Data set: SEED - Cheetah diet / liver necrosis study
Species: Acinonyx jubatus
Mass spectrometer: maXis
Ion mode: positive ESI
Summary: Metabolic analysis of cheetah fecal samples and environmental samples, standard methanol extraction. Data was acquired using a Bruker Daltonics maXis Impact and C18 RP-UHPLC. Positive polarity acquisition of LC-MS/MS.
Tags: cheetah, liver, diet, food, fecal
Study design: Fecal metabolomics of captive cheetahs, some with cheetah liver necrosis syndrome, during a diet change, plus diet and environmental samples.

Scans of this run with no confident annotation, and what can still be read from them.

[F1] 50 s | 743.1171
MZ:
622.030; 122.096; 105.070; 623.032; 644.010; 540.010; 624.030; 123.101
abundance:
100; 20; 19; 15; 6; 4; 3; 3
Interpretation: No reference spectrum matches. No formula scored well. Low-mass fragments fit 122.096 C8H12N+, 105.070 C8H9+.

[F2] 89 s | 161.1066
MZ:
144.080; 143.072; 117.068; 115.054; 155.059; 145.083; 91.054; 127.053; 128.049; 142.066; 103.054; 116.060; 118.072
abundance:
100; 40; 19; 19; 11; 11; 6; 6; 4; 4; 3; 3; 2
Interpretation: [M+H]+ of C10H12N2, probably Tryptamine, NCCc1c[nH]c2ccccc12. Class: Indoles and derivatives. Estimated probability 0.83.
Ranked candidates for C10H12N2 [M+H]+: Tryptamine, NCCc1c[nH]c2ccccc12 (0.83); other (0.17)
Assigned peaks: 91.054 = C7H7+ (C3H6N2 lost); 115.054 = C9H7+ (CH6N2 lost); 143.072 = C10H9N+•; 144.080 = C10H10N+ (NH3 lost)

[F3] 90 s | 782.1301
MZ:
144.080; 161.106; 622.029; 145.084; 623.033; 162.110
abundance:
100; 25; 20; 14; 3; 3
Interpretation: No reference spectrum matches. No formula scored well. Low-mass fragments fit 161.106 C10H13N2+, 144.080 C10H10N+.

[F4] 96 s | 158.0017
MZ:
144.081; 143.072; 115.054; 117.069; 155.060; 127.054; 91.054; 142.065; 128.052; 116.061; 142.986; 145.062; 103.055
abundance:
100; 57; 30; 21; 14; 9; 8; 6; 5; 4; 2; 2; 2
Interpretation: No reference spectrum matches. No formula scored well.

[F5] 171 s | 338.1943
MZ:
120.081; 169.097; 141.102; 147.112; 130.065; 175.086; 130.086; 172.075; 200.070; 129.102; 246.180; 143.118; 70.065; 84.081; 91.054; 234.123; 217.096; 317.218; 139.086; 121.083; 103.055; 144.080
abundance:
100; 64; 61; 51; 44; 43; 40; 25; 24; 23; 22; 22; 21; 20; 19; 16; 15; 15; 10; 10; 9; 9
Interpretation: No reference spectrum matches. No formula scored well. Low-mass fragments fit 147.112 C6H15N2O2+, 144.080 C10H10N+, 141.102 C7H13N2O+, 130.065 C9H8N+, 120.081 C8H10N+, 103.055 C8H7+, 91.054 C7H7+, 84.081 C5H10N+, 70.065 C4H8N+.

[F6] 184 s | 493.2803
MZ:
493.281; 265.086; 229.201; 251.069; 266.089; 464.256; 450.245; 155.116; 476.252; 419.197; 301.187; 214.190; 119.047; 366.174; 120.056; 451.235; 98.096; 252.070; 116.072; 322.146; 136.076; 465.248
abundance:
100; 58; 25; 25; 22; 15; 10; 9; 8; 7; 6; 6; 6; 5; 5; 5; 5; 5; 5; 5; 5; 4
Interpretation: [M+H]+ of C28H36N4O4; a weak lead is O=C1C2c3cc(ccc3OC2c2ccc(O)cc2)C2CC(O)=NCCCN1CCCCNCCCN2 or something close to it. Estimated probability 0.51.
Ranked candidates for C28H36N4O4 [M+H]+: O=C1C2c3cc(ccc3OC2c2ccc(O)cc2)C2CC(O)=NCCCN1CCCCNCCCN2 (0.35); O=C1CC2NCCCNCCCCN(CCCN1)C(=O)C=Cc1ccc(O)c(c1)Oc1ccc2cc1 (0.12); O=C1CC2NCCCNCCCCN(CCCN1)C(=O)C1c3c(cccc32)OC1c1ccc(O)cc1 (0.11); O=C1CC2NCCCCNCCCN(CCCN1)C(=O)C1c3cc2ccc3OC1c1ccc(O)cc1 (0.06); other (0.36)
Assigned peaks: 98.096 = C6H12N+; 136.076 = C8H10NO+; 214.190 = C11H24N3O+; 229.201 = C11H25N4O+; 251.069 = C16H11O3+; 265.086 = C17H13O3+; 301.187 = C13H25N4O4+; 419.197 = C25H27N2O4+ (C3H10N2 lost); 451.235 = C25H31N4O4+ (C3H6 lost); 464.256 = C27H34N3O4+ (CH3N lost); 465.248 = C26H33N4O4+ (C2H4 lost); 476.252 = C28H34N3O4+ (NH3 lost); 493.281 = C28H37N4O4+ precursor

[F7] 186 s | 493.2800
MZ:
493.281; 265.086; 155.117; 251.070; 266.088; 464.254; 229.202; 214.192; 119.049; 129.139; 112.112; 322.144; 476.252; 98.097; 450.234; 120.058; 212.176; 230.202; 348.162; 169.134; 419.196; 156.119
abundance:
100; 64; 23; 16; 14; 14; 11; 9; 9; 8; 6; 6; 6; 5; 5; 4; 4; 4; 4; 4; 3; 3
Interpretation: [M+H]+ of C28H36N4O4; a weak lead is O=C1C2c3cc(ccc3OC2c2ccc(O)cc2)C2CC(O)=NCCCN1CCCCNCCCN2 or something close to it. Estimated probability 0.51.
Ranked candidates for C28H36N4O4 [M+H]+: O=C1C2c3cc(ccc3OC2c2ccc(O)cc2)C2CC(O)=NCCCN1CCCCNCCCN2 (0.35); O=C1CC2NCCCNCCCCN(CCCN1)C(=O)C=Cc1ccc(O)c(c1)Oc1ccc2cc1 (0.12); O=C1CC2NCCCNCCCCN(CCCN1)C(=O)C1c3c(cccc32)OC1c1ccc(O)cc1 (0.11); O=C1CC2NCCCCNCCCN(CCCN1)C(=O)C1c3cc2ccc3OC1c1ccc(O)cc1 (0.06); other (0.36)
Assigned peaks: 98.097 = C6H12N+; 112.112 = C7H14N+; 119.049 = C8H7O+; 129.139 = C7H17N2+; 155.117 = C8H15N2O+; 169.134 = C9H17N2O+; 212.176 = C11H22N3O+; 214.192 = C11H24N3O+; 229.202 = C11H25N4O+; 251.070 = C16H11O3+; 265.086 = C17H13O3+; 322.144 = C20H20NO3+; 419.196 = C25H27N2O4+ (C3H10N2 lost); 464.254 = C27H34N3O4+ (CH3N lost); 476.252 = C28H34N3O4+ (NH3 lost); 493.281 = C28H37N4O4+ precursor

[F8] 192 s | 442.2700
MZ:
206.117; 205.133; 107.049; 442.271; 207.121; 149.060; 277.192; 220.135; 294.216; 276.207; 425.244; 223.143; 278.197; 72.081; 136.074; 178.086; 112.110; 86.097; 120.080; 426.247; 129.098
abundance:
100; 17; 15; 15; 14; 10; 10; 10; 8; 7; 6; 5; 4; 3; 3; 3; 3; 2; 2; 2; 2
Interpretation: Ion C25H36N3O4+, likely [M+H]+ of C25H35N3O4; structure open. Class: Phenols. Estimated probability 0.86.
Ranked candidates for C25H35N3O4 [M+H]+: NCCCCN(CCCNC(=O)CCc1ccc(O)cc1)C(=O)CCc1ccc(O)cc1 (in silico) (0.11); O=C(CCc1ccc(O)cc1)NCCCCNCCCNC(=O)CCc1ccc(O)cc1 (in silico) (0.05); other (0.84)
Assigned peaks: 107.049 = C7H7O+; 205.133 = C12H17N2O+; 206.117 = C12H16NO2+; 223.143 = C12H19N2O2+; 276.207 = C16H26N3O+; 277.192 = C16H25N2O2+; 294.216 = C16H28N3O2+; 425.244 = C25H33N2O4+ (NH3 lost); 442.271 = C25H36N3O4+ precursor

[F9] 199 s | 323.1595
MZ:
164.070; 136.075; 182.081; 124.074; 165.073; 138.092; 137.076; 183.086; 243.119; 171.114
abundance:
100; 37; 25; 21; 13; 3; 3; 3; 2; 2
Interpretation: Best ion formula, uncertain: C16H23N2O5+. Estimated probability 0.51.
Assigned peaks: 124.074 = C7H10NO+; 136.075 = C8H10NO+; 164.070 = C9H10NO2+; 182.081 = C9H12NO3+

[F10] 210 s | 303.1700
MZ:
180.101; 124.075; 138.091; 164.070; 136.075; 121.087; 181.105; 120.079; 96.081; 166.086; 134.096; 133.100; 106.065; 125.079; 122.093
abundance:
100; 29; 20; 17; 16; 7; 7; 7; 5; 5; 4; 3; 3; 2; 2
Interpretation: Best ion formula, uncertain: C17H23N2O3+. Estimated probability 0.53.
Assigned peaks: 96.081 = C6H10N+; 124.075 = C7H10NO+; 134.096 = C9H12N+; 136.075 = C8H10NO+; 138.091 = C8H12NO+; 164.070 = C9H10NO2+; 166.086 = C9H12NO2+; 180.101 = C10H14NO2+

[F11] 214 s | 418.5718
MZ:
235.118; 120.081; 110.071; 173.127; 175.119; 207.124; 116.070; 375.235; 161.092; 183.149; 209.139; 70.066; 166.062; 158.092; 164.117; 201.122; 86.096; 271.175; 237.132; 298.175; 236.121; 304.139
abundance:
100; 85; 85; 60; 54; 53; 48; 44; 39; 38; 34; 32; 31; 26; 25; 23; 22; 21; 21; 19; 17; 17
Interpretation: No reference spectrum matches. No formula scored well. Low-mass fragments fit 164.117 C9H14N3+, 161.092 C6H13N2O3+, 158.092 C6H12N3O2+, 120.081 C8H10N+, 116.070 C5H10NO2+, 110.071 C5H8N3+, 86.096 C5H12N+, 70.066 C4H8N+.

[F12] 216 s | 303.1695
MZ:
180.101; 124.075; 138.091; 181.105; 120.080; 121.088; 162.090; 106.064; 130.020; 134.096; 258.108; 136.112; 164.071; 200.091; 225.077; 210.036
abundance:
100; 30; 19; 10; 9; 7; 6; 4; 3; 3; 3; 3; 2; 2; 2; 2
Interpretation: Best ion formula, uncertain: C17H23N2O3+. Estimated probability 0.53.
Assigned peaks: 106.064 = C7H8N+; 120.080 = C8H10N+; 124.075 = C7H10NO+; 138.091 = C8H12NO+; 162.090 = C10H12NO+; 180.101 = C10H14NO2+

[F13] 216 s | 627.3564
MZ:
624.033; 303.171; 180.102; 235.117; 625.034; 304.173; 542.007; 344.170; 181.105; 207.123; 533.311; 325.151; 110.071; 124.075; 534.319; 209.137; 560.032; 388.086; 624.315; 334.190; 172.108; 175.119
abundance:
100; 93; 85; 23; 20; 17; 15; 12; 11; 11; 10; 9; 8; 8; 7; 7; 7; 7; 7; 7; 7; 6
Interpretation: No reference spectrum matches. No formula scored well. Low-mass fragments fit 110.071 C5H8N3+.

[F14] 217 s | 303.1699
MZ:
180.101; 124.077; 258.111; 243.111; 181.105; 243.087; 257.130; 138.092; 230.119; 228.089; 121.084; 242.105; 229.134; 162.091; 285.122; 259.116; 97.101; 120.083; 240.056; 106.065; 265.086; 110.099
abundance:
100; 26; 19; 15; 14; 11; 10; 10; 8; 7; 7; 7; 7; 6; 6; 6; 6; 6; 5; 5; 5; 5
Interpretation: Ion C17H23N2O3+, likely [M+H]+ of C17H22N2O3; structure open. Estimated probability 0.80.
Assigned peaks: 97.101 = C7H13+; 106.065 = C7H8N+; 162.091 = C10H12NO+; 180.101 = C10H14NO2+; 229.134 = C14H17N2O+ (C3H6O2 lost); 243.087 = C14H13NO3+•; 243.111 = C14H15N2O2+ (C3H8O lost); 258.111 = C15H16NO3+ (C2H7N lost)

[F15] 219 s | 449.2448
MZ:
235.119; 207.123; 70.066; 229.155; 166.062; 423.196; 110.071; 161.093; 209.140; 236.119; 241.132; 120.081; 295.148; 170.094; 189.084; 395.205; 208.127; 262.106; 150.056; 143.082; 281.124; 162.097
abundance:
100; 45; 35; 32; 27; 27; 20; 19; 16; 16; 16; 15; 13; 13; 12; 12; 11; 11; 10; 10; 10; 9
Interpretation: Reads as magnesium adduct ion (MgC17H37N4O8+). Estimated probability 0.81.

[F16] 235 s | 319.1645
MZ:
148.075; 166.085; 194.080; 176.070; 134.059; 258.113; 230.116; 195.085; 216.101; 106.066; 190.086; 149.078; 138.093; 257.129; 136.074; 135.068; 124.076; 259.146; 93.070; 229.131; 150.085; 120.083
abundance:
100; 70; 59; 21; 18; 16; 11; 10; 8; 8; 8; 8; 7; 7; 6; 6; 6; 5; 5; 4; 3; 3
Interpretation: Ion C17H23N2O4+, likely [M+H]+ of C17H22N2O4; structure open. Estimated probability 0.86.
Assigned peaks: 93.070 = C7H9+; 106.066 = C7H8N+; 124.076 = C7H10NO+; 134.059 = C8H8NO+; 148.075 = C9H10NO+; 166.085 = C9H12NO2+; 176.070 = C10H10NO2+; 190.086 = C11H12NO2+; 194.080 = C10H12NO3+; 216.101 = C13H14NO2+; 230.116 = C14H16NO2+ (C3H7NO2 lost); 257.129 = C15H17N2O2+ (C2H6O2 lost); 258.113 = C15H16NO3+ (C2H7NO lost)

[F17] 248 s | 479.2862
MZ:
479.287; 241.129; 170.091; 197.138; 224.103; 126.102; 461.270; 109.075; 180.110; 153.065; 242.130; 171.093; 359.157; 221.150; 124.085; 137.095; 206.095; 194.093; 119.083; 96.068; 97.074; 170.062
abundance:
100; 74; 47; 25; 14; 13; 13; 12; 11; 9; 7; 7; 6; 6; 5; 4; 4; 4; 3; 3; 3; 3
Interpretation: Best ion formula, uncertain: C24H39N4O6+. Estimated probability 0.67.
Assigned peaks: 126.102 = C6H12N3+; 137.095 = C9H13O+; 153.065 = C7H9N2O2+; 170.091 = C7H12N3O2+; 197.138 = C9H17N4O+; 206.095 = C15H12N+; 221.150 = C9H21N2O4+; 224.103 = C10H14N3O3+; 241.129 = C10H17N4O3+; 479.287 = C24H39N4O6+ precursor

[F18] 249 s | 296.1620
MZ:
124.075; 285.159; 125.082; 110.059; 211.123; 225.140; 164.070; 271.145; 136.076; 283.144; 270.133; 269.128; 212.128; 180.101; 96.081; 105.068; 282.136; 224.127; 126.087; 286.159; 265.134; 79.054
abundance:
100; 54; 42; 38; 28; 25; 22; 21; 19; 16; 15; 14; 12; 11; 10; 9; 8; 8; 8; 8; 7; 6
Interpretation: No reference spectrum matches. No formula scored well. Low-mass fragments fit 136.076 C8H10NO+, 96.081 C6H10N+, 79.054 C6H7+.

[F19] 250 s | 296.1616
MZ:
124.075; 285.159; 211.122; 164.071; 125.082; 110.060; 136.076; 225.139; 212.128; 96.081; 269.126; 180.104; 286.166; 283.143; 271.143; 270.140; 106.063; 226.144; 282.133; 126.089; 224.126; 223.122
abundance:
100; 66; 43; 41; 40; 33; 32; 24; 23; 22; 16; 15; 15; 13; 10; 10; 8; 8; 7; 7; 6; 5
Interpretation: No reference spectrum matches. No formula scored well. Low-mass fragments fit 136.076 C8H10NO+, 96.081 C6H10N+.

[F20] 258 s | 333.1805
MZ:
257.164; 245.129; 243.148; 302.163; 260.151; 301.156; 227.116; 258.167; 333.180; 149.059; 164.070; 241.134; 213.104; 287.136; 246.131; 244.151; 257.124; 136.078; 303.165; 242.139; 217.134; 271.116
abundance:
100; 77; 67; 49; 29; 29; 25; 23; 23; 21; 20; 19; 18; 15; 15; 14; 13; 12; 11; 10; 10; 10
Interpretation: Ion C18H25N2O4+, likely [M+H]+ of C18H24N2O4; structure open. Estimated probability 0.89.
Assigned peaks: 149.059 = C9H9O2+; 164.070 = C9H10NO2+; 217.134 = C13H17N2O+; 227.116 = C14H15N2O+; 241.134 = C15H17N2O+ (C3H8O3 lost); 242.139 = C12H20NO4+ (C6H5N lost); 243.148 = C15H19N2O+ (C3H6O3 lost); 245.129 = C14H17N2O2+ (C4H8O2 lost); 257.164 = C16H21N2O+ (C2H4O3 lost); 260.151 = C15H20N2O2+•; 302.163 = C17H22N2O3+•; 333.180 = C18H25N2O4+ precursor

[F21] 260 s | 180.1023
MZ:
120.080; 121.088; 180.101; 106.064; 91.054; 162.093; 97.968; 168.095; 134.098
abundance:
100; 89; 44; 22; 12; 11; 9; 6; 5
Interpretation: Ion C10H14NO2+, likely [M+H]+ of C10H13NO2; structure open. Class: Pyridines and derivatives. Estimated probability 0.80.
Assigned peaks: 91.054 = C7H7+ (C3H7NO2 lost); 120.080 = C8H10N+ (C2H4O2 lost); 121.088 = C8H11N+•; 180.101 = C10H14NO2+ precursor

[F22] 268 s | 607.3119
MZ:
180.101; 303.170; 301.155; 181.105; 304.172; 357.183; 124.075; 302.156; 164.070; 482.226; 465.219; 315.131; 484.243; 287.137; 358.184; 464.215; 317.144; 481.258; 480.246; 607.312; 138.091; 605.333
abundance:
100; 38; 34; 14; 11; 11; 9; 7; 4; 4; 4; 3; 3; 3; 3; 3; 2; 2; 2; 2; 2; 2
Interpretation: Ion C33H43N4O7+, likely [M+H]+ of C33H42N4O7; structure open. Class: Tetrapyrroles and derivatives. Estimated probability 0.87.
Assigned peaks: 124.075 = C7H10NO+; 164.070 = C9H10NO2+; 180.101 = C10H14NO2+; 301.155 = C17H21N2O3+; 303.170 = C17H23N2O3+; 357.183 = C25H25O2+; 482.226 = C26H32N3O6+; 607.312 = C33H43N4O7+ precursor
